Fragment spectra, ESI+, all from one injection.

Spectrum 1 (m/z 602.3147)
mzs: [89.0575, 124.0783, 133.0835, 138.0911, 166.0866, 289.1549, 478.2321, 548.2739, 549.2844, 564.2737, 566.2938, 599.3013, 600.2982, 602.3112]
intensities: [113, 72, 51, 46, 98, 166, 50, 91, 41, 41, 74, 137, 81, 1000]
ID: Small ions: 166.0866 C9H12NO2+, 138.0911 C8H12NO+. RT 305 s.

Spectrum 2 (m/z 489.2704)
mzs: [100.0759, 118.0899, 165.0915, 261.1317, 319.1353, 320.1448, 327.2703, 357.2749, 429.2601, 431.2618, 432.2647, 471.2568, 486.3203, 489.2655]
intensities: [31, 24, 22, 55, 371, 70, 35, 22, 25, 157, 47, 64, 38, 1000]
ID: Mass differences fit H2O to 471.2568. Small ions: 100.0759 C5H10NO+. RT 306 s.

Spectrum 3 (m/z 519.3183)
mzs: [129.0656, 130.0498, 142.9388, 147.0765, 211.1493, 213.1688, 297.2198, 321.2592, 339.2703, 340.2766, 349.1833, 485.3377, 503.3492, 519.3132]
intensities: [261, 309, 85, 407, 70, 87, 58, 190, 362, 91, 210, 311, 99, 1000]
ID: Small ions: 147.0765 C5H11N2O3+, 130.0498 C5H8NO3+, 129.0656 C5H9N2O2+. RT 306 s.

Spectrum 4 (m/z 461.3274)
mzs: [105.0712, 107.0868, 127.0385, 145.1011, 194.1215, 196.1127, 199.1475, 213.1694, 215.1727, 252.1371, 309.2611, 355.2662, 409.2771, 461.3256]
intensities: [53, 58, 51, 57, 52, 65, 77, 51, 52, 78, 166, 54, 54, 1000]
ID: Small ions: 145.1011 C11H13+, 127.0385 C6H7O3+. RT 308 s.

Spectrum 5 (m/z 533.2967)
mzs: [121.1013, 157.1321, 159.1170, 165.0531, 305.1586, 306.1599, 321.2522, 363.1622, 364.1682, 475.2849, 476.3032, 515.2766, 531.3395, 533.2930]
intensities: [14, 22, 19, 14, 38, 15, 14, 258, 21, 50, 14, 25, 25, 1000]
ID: Likely formula C24H46O11 ([M+Na]+, ion C24H46NaO11+). Estimated probability 0.81. RT 308 s.
Assigned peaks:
  533.2930 precursor
  363.1622 C14H28NaO9+
  305.1586 C14H25O7+
  159.1170 C12H15+
  121.1013 C9H13+

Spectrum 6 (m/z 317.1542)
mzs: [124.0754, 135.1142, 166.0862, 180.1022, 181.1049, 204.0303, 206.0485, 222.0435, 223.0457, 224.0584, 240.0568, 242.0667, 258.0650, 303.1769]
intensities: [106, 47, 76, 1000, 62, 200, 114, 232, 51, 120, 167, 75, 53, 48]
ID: Small ions: 166.0862 C9H12NO2+, 124.0754 C7H10NO+. RT 322 s.

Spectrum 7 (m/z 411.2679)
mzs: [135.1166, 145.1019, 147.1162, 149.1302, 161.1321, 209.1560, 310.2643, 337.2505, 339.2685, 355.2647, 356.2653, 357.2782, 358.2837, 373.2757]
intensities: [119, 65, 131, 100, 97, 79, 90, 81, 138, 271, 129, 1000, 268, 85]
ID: Small ions: 161.1321 C12H17+, 147.1162 C11H15+, 135.1166 C10H15+. RT 339 s.

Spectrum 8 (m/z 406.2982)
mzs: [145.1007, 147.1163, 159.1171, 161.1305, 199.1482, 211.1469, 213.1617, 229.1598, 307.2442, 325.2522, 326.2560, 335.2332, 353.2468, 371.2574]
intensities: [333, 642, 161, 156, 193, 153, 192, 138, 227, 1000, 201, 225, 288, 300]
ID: Likely formula C24H36O4 ([M+NH4]+, ion C24H40NO4+). Class: Steroids and steroid derivatives. Estimated probability 0.85. RT 345 s.
Chance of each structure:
  3,12-Diketocholanic acid, CC(CCC(=O)O)C1CCC2C3CCC4CC(=O)CCC4(C)C3CC(=O)C12C as [M+NH4]+: 49%
  CC(CCC(N)=O)C1CCC2C3C(O)CC4CC(O)CCC4(C)C3CC(=O)C12C as [M+H]+: 4%
  7,12-Dioxo-5beta-cholan-24-oic acid, CC(CCC(=O)O)C1CCC2C3C(=O)CC4CCCCC4(C)C3CC(=O)C12C as [M+NH4]+: 3%
  none of these: 44%
Assigned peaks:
  371.2574 C24H35O3+ (H2O + NH3 lost)
  353.2468 C24H33O2+ (2 H2O + NH3 lost)
  325.2522 C23H33O+ (CH7NO3 lost)
  211.1469 C16H19+
  199.1482 C15H19+
  159.1171 C12H15+
  147.1163 C11H15+
  145.1007 C11H13+

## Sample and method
Organism: Homo sapiens
Instrument: maXis
Preparation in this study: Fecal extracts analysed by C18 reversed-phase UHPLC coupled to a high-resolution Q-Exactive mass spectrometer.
Material: feces
Clinical group: Crohn's disease
Project: IBD Severity Part 2 Human Samples
